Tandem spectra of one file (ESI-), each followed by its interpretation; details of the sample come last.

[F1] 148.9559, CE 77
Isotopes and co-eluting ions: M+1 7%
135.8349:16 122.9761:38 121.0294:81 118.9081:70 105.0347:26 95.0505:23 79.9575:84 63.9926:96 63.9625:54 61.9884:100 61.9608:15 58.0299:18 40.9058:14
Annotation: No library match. No confident formula. Observed at 1.2 min.

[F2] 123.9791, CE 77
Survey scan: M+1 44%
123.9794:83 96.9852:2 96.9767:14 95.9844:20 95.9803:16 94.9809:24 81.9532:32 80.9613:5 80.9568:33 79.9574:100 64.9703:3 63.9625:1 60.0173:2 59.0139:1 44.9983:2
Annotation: Ion C2H3O4S-, likely [M-H]- of C2H4O4S; structure open. What was isolated is the M+1 isotope of that ion. Confidence 0.93. Observed at 1.2 min.

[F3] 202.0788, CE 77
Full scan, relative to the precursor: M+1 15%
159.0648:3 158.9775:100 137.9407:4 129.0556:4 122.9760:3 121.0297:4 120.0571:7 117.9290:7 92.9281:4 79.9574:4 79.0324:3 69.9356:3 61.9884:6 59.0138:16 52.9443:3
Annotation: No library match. No confident formula. Observed at 1.2 min.

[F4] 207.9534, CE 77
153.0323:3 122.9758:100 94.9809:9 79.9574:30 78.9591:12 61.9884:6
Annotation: Likely inorganic or metal-containing ion. Confidence 0.80. Observed at 1.2 min.

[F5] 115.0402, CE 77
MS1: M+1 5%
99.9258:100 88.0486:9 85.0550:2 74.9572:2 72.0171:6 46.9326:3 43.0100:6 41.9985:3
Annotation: Ion C5H7O3-, likely [M-H]- of C5H8O3; structure open. Much of the strong signal is not assigned to this ion. Observed at 1.2 min.

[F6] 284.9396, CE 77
122.9758:100[C2H3O4S-] 80.9169:9 79.9574:43 79.8771:7 78.9192:7 70.0398:7 61.9885:23 59.0139:39[C2H3O2-]
Annotation: Best ion formula, uncertain: C8H7Cl2O5S-. Confidence 0.61. Observed at 1.3 min.

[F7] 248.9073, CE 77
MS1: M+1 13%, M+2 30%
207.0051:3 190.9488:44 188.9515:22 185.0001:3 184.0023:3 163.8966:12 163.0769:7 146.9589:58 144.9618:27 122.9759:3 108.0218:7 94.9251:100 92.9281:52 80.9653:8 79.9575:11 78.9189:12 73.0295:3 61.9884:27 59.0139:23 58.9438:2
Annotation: Likely inorganic or metal-containing ion. Confidence 0.80. Observed at 1.3 min.

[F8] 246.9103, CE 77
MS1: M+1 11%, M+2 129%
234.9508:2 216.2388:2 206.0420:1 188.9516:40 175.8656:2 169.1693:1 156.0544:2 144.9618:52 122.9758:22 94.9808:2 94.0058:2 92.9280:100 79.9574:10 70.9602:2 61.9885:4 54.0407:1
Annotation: Likely inorganic or metal-containing ion. Confidence 0.80. Observed at 1.3 min.

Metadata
Sample origin: Mus musculus
MS platform: Thermo orbitrap exploris 240
Genotype: control (empty vector)
Time: 24 h
Material: differentiated brown adipocytes
Treatment: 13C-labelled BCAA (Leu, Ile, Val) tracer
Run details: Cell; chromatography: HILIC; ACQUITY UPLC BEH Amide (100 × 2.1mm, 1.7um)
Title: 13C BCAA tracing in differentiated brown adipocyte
